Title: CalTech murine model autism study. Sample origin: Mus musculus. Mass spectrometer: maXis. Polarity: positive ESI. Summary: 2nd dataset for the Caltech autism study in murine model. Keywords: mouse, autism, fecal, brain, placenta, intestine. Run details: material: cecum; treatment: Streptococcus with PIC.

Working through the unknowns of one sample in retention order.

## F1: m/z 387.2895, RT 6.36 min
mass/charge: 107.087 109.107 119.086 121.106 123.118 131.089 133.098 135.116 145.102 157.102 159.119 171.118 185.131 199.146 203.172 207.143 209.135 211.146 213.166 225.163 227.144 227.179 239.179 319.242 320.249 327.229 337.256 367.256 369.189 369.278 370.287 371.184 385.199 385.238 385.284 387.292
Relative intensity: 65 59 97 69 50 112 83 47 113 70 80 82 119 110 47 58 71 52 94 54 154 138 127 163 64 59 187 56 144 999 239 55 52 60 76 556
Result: Precursor loses H2O to 369.278. Peaks explained: 369.278 C25H37O2+, 319.242 C24H31+. [M+H-2H2O]+ of C25H42O5; probably Cholic Acid, Methyl Ester, COC(=O)CCC(C)C1CCC2C3C(O)CC4CC(O)CCC4(C)C3CC(O)C12C or a near isomer. Likely class: Steroids and steroid derivatives. Estimated probability 0.78.
Ranked candidates for C25H42O5 [M+H-2H2O]+: Cholic Acid, Methyl Ester, COC(=O)CCC(C)C1CCC2C3C(O)CC4CC(O)CCC4(C)C3CC(O)C12C, p=0.23; something else, p=0.77

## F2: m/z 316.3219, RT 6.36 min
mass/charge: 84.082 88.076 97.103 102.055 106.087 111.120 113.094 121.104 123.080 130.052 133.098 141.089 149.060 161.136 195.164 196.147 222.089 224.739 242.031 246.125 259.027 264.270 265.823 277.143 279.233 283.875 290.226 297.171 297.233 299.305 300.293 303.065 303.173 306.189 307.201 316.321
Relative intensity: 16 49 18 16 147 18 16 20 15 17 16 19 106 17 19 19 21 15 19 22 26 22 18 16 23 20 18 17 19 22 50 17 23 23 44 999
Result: Fragments: 264.270 C18H34N+, 106.087 C4H12NO2+, 88.076 C4H10NO+. Best ion formula, uncertain: C19H42NO2+.

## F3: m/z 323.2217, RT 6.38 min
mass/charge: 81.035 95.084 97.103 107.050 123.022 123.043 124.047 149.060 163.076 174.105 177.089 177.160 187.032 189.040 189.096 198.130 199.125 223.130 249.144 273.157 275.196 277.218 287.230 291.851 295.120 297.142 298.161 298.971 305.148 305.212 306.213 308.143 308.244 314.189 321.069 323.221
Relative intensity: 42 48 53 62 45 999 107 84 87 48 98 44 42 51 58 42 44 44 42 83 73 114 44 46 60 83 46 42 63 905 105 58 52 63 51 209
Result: Precursor loses H2O to 305.212, CH2O2 to 277.218. Main product ions: 305.212 C19H29O3+, 277.218 C18H29O2+, 123.043 C7H7O2+. Ion C19H31O4+, likely [M+H]+ of C19H30O4; structure open. Estimated probability 0.84.
Ranked candidates for C19H30O4 [M+H]+: 1-(3,5-dihydroxyphenyl)-12-hydroxytridecan-2-one, CC(O)CCCCCCCCCC(=O)Cc1cc(O)cc(O)c1, p=0.10; 13-(3,5-dihydroxyphenyl)-12-hydroxytridecan-6-one, CCCCCC(=O)CCCCCC(O)Cc1cc(O)cc(O)c1, p=0.03; something else, p=0.87

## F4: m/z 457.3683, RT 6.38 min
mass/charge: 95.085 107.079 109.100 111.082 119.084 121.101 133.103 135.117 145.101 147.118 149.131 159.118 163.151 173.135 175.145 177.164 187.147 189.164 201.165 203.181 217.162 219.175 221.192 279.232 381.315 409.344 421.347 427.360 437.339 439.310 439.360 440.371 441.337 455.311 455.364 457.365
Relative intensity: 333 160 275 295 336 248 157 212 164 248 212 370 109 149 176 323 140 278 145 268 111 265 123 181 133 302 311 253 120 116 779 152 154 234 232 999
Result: Precursor loses H2O to 439.360, CH2O to 427.360, 2 H2O to 421.347. Fragments: 439.360 C30H47O2+, 159.118 C12H15+, 95.085 C7H11+. Ion C30H49O3+, likely [M+H]+ of C30H48O3; structure open. Estimated probability 0.84.

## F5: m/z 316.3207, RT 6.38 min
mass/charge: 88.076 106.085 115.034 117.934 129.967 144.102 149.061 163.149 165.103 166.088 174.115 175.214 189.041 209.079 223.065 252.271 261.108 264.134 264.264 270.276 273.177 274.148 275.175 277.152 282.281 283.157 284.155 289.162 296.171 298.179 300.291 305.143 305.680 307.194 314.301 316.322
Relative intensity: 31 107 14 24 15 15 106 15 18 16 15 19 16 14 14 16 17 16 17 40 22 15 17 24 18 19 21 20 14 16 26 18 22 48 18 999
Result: Peaks explained: 106.085 C4H12NO2+, 88.076 C4H10NO+. Best ion formula, uncertain: C19H42NO2+.

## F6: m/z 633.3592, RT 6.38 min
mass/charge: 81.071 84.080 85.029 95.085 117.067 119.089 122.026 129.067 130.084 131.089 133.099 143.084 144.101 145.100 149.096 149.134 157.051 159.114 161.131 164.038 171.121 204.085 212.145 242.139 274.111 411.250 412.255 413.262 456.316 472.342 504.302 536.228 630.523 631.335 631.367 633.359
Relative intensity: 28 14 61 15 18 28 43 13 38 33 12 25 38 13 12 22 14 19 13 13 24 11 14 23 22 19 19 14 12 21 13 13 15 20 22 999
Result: By mass alone: 85.029 C4H5O2+, 84.080 C5H10N+, 81.071 C6H9+.

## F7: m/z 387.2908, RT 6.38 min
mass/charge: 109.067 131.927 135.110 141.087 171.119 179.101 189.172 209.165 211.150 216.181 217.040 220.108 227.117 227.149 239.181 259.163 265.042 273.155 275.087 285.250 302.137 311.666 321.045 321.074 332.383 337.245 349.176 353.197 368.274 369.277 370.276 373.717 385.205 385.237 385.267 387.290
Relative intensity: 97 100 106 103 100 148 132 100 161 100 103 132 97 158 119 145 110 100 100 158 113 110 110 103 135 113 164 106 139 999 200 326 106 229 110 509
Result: The ion is C25H39O3+. This scan alone may not settle the call. Some main peaks are unassigned, so the spectrum may be mixed.

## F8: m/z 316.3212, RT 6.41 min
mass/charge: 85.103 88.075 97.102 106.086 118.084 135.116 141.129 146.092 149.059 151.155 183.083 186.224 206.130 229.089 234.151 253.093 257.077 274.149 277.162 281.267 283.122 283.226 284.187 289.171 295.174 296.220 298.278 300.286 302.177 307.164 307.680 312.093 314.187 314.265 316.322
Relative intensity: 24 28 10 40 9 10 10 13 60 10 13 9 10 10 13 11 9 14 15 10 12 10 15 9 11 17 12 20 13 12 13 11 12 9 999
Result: Peaks explained: 141.129 C9H17O+, 135.116 C10H15+, 97.102 C7H13+. Best ion formula, uncertain: C19H42NO2+.

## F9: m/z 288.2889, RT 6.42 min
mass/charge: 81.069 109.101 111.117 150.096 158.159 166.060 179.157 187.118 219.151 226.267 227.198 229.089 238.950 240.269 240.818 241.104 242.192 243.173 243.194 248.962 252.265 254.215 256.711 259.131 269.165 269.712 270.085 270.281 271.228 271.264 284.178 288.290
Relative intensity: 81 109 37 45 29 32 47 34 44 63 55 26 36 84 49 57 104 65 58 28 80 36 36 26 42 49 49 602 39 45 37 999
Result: Fragment formulas: 270.281 C17H36NO+, 109.101 C8H13+. Ion C17H38NO2+, likely [M+H]+ of C17H37NO2; structure open. Estimated probability 0.84.

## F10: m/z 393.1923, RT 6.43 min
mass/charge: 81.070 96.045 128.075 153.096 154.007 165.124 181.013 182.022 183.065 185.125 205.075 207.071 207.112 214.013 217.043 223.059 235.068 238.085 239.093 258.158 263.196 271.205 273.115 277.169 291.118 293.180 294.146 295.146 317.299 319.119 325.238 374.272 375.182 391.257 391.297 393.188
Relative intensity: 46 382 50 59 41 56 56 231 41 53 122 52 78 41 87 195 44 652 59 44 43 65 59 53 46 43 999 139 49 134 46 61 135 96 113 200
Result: Precursor loses H2O to 375.182. By mass alone: 96.045 C5H6NO+.

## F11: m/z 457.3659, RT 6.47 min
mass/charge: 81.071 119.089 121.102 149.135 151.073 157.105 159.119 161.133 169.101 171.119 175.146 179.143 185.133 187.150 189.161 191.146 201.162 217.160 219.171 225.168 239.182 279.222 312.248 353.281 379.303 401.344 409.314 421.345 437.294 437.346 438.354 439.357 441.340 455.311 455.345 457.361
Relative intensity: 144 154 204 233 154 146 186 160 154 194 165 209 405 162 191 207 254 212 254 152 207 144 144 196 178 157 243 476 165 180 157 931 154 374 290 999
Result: Precursor loses H2O to 439.357, 2 H2O to 421.345. By mass alone: 161.133 C12H17+, 121.102 C9H13+, 81.071 C6H9+.

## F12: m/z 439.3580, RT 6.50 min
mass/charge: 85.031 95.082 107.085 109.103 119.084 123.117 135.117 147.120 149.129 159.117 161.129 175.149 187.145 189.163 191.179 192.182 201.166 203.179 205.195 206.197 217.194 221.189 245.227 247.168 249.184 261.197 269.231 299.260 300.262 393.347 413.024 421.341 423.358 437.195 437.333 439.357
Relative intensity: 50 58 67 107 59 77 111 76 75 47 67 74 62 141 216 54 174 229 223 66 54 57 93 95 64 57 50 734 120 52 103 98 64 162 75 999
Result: Fragments: 205.195 C15H25+, 203.179 C15H23+, 191.179 C14H23+. The ion is C30H47O2+.

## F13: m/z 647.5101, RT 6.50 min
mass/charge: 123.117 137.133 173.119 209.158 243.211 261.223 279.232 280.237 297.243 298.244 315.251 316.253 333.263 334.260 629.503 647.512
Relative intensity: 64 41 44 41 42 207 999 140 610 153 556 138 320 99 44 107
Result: Best ion formula, uncertain: C36H71O9+. This scan alone may not settle the call. Estimated probability 0.79.
Ranked candidates for C36H70O9 [M+H]+: O=C(O)CCCCCCCC(O)C(O)CCCCCCCCOC(=O)CCCCCCCC(O)C(O)CCCCCCCCO, p=0.11; something else, p=0.89

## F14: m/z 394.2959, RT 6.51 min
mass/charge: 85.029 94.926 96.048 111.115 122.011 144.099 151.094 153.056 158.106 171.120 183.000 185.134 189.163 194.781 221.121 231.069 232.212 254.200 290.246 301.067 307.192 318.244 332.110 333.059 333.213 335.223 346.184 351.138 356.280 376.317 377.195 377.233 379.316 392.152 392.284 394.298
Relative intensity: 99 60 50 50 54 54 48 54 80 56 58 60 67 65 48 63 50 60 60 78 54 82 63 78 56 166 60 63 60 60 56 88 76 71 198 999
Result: Precursor loses C3H9N to 335.223. Best ion formula, uncertain: C23H40NO4+. Another ion of the same compound would help confirm this.

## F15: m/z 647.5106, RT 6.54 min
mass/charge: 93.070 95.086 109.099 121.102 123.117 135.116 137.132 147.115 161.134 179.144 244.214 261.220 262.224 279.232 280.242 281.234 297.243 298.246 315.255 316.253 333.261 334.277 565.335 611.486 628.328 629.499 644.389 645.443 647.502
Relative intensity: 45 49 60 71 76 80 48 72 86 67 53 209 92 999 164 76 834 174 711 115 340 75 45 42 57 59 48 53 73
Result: Best ion formula, uncertain: C36H71O9+. This scan alone may not settle the call. Estimated probability 0.79.
Ranked candidates for C36H70O9 [M+H]+: O=C(O)CCCCCCCC(O)C(O)CCCCCCCCOC(=O)CCCCCCCC(O)C(O)CCCCCCCCO, p=0.11; something else, p=0.89

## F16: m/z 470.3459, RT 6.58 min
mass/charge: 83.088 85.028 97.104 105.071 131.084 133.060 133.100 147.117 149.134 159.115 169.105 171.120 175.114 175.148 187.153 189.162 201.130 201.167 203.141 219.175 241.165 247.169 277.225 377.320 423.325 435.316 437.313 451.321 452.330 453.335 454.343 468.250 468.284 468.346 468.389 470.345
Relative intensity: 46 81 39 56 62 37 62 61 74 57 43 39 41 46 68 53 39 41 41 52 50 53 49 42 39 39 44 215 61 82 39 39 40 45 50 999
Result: Best ion formula, uncertain: C26H48NO6+. This scan alone may not settle the call.
